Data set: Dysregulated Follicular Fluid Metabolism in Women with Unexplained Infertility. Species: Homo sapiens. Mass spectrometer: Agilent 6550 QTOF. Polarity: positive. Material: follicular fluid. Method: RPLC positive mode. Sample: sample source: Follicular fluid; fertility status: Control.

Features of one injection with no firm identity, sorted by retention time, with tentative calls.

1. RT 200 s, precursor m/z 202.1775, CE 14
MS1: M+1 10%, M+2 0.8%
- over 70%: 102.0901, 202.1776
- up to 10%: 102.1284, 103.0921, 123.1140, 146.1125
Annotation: [M+H]+ of C11H23NO2, probably 4-Hydroxy-1-(2-hydroxyethyl)-2,2,6,6-tetramethylpiperidine, CC1(C)CC(O)CC(C)(C)N1CCO. Likely class: Piperidines. Estimated probability 0.71.
Peak formulas, by exact mass: 102.0901 C5H12NO+; 202.1776 C11H24NO2+ (precursor)
Possible structures for C11H23NO2 [M+H]+ (probability): 4-Hydroxy-1-(2-hydroxyethyl)-2,2,6,6-tetramethylpiperidine, CC1(C)CC(O)CC(C)(C)N1CCO 0.71; 1-(2-hydroxyethyl)-2,2,5,6-tetramethylpiperidin-4-ol, CC1C(O)CC(C)(C)N(CCO)C1C 0.03; none of these 0.26

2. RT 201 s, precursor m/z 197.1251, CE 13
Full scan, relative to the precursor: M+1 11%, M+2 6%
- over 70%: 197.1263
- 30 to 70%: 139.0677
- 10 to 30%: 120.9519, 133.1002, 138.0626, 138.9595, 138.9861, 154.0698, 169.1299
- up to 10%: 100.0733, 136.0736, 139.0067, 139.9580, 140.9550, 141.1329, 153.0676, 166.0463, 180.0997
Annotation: Precursor loses CO to 169.1299.

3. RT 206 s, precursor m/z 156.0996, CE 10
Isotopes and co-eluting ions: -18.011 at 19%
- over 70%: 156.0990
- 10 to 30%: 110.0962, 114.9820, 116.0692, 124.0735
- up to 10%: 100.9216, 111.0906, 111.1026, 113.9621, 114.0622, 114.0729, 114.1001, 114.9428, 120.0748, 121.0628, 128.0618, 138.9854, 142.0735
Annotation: Precursor loses CH4O to 124.0735, H2O + NH3 to 121.0628. Low-mass fragments fit 116.0692 C5H10NO2+, 111.0906 C6H11N2+.

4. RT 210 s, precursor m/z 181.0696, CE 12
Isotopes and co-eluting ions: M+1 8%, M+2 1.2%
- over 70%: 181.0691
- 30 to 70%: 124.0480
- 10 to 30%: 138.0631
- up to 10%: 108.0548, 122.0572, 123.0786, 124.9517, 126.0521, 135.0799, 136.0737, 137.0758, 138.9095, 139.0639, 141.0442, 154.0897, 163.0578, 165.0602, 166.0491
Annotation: Tentative composition C7H9N4O2+. A better scan would help confirm this.

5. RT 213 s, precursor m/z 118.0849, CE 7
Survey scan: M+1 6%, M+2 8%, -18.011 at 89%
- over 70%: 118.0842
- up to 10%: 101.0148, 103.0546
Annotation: The ion is C5H12NO2+. A better scan would help confirm this.

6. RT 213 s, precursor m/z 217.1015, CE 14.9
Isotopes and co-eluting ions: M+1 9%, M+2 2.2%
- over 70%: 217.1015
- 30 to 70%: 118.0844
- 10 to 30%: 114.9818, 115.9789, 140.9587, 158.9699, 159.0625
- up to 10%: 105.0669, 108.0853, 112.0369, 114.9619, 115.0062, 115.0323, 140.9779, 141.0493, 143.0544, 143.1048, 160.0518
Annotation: No annotation.

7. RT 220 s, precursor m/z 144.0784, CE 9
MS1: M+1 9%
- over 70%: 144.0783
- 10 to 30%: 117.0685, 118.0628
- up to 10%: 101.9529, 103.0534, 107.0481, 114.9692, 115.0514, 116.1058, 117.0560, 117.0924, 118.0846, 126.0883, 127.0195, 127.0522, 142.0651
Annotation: Precursor loses NH3 to 127.0522, HCN to 117.0685. Low-mass fragments fit 117.0685 C9H9+, 103.0534 C8H7+.

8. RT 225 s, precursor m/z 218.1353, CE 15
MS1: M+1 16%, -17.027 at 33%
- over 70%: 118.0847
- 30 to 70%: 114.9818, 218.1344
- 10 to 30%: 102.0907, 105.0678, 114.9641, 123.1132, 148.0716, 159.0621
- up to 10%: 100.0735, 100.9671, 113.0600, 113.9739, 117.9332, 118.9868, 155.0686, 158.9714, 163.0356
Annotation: Precursor loses C3H9N to 159.0621. Low-mass fragments fit 118.0847 C5H12NO2+.

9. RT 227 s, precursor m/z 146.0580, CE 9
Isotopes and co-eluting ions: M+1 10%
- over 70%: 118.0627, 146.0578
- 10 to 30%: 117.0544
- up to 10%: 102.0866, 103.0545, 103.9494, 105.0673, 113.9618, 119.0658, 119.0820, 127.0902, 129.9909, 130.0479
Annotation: Precursor loses CO to 118.0627. Low-mass fragments fit 117.0544 C5H9O3+.

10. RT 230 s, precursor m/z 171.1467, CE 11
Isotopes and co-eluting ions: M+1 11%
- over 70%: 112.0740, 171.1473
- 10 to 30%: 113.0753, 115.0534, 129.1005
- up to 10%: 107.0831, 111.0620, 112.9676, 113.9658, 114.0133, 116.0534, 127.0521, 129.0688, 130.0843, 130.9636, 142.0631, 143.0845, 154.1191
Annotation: Precursor loses C3H6 to 129.1005, C3H9N to 112.0740.

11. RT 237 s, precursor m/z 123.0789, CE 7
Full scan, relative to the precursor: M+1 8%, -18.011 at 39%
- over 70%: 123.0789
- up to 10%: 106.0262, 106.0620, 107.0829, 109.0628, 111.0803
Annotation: The ion is C8H11O+. A better scan would help confirm this.

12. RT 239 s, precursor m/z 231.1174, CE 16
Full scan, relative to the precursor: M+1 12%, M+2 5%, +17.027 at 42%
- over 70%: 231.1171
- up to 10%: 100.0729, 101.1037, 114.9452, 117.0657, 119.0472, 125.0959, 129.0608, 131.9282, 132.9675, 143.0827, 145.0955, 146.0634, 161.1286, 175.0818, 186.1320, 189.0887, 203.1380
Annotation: Low-mass fragments fit 125.0959 C8H13O+.

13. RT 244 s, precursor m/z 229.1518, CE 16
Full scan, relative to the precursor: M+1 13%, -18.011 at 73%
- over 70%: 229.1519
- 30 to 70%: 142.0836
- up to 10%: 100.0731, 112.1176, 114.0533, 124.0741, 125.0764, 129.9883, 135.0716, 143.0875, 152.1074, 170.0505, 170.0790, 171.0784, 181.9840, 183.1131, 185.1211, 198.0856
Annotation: The ion is C11H21N2O3+. A better scan would help confirm this.

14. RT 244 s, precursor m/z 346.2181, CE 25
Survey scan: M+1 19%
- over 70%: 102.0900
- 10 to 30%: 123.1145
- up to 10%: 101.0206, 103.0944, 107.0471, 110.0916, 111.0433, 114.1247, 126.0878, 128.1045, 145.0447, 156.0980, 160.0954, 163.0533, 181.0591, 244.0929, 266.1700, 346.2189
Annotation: Candidate ion formulas, none certain: C17H32NO6+, score 0.19.

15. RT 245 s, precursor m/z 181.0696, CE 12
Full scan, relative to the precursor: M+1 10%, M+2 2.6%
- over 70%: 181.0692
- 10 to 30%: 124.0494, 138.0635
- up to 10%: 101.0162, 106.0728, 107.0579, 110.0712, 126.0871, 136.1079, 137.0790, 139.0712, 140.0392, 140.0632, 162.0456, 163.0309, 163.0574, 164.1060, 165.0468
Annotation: Tentative composition C7H9N4O2+. This spectrum alone may not be enough to confirm it.

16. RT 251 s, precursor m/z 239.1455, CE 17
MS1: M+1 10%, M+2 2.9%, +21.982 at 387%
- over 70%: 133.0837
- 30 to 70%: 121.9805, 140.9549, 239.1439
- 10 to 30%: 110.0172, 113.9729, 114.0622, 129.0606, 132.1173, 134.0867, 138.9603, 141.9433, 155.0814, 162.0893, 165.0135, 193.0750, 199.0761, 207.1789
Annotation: Tentative composition C13H20NO3+. What was isolated is the M+1 isotope of that ion.

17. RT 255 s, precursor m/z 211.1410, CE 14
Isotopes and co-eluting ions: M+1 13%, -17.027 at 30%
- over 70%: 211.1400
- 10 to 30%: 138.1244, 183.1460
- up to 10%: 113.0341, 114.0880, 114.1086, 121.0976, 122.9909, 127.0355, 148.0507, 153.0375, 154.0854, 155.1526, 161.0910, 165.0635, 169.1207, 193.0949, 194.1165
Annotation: Precursor loses CO to 183.1460. Low-mass fragments fit 155.1526 C9H19N2+.

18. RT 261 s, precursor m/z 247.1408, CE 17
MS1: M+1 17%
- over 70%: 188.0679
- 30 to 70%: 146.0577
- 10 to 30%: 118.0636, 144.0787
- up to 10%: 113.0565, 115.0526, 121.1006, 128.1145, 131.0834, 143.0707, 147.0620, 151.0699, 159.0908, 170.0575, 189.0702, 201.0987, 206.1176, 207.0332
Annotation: The ion is C14H19N2O2+. A better scan would help confirm this. Some main peaks are unassigned, so the spectrum may be mixed.

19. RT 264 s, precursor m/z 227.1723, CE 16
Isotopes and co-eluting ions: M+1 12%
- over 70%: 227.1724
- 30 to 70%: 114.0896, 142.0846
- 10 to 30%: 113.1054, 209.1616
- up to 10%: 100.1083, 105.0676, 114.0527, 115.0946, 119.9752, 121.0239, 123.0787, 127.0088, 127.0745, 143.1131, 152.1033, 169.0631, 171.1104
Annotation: The ion is C12H23N2O2+. A better scan would help confirm this. Estimated probability 0.97.
Peak formulas, by exact mass: 113.1054 C6H13N2+; 114.0896 C6H12NO+; 123.0787 C8H11O+; 142.0846 C7H12NO2+; 227.1724 C12H23N2O2+ (precursor)

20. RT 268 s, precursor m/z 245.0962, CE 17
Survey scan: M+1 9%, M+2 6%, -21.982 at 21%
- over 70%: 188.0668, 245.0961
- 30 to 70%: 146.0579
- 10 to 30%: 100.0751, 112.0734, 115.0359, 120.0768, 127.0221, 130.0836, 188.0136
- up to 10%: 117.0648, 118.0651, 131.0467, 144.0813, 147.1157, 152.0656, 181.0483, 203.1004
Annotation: Low-mass fragments fit 117.0648 C4H9N2O2+, 100.0751 C5H10NO+.

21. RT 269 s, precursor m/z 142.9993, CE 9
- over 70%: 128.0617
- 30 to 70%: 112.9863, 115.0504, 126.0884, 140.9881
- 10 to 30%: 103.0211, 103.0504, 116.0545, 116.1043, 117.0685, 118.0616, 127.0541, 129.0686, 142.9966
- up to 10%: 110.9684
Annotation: No confident match or formula.

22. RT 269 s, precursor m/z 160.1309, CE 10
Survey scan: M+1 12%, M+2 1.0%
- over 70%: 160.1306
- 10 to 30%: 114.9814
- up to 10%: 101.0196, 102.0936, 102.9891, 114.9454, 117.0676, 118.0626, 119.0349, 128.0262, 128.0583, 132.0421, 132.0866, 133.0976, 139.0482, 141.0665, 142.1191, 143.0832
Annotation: Unknown.

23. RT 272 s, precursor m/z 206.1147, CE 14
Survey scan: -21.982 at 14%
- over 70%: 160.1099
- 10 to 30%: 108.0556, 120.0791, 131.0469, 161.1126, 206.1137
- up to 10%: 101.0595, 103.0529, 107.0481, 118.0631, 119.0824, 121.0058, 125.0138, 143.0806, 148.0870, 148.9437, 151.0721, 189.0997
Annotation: Tentative composition C12H16NO2+. This spectrum alone may not be enough to confirm it. Estimated probability 0.84.
Peak formulas, by exact mass: 101.0595 C5H9O2+; 103.0529 C8H7+; 107.0481 C7H7O+; 108.0556 C7H8O+•; 120.0791 C8H10N+; 160.1099 C11H14N+; 206.1137 C12H16NO2+ (precursor)
Possible structures (probability): 3-phenyl-2-(prop-1-en-2-ylamino)propanoic acid, C=C(C)NC(Cc1ccccc1)C(=O)O as [M+H]+ 0.05; 3-phenyl-2-(prop-2-enylamino)propanoic acid, C=CCNC(Cc1ccccc1)C(=O)O as [M+H]+ 0.05; 2-(2-hydroxypropylamino)-3-phenylpropanoic acid, CC(O)CNC(Cc1ccccc1)C(=O)O as [M+H-H2O]+ 0.04; 2-(cyclopropylamino)-3-phenylpropanoic acid, O=C(O)C(Cc1ccccc1)NC1CC1 as [M+H]+ 0.03; none of these 0.83

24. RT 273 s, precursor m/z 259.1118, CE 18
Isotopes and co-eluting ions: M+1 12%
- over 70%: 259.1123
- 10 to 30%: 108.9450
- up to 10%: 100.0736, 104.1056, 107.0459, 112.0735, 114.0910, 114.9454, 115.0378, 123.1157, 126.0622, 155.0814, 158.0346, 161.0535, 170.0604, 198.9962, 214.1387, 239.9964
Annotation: Low-mass fragments fit 123.1157 C9H15+, 115.0378 C5H7O3+, 114.0910 C6H12NO+.

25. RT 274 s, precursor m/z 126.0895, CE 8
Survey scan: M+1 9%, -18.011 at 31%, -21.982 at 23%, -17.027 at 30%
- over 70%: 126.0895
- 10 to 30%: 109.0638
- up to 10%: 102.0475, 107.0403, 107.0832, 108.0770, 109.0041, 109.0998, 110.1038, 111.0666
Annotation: Precursor loses NH3 to 109.0638.
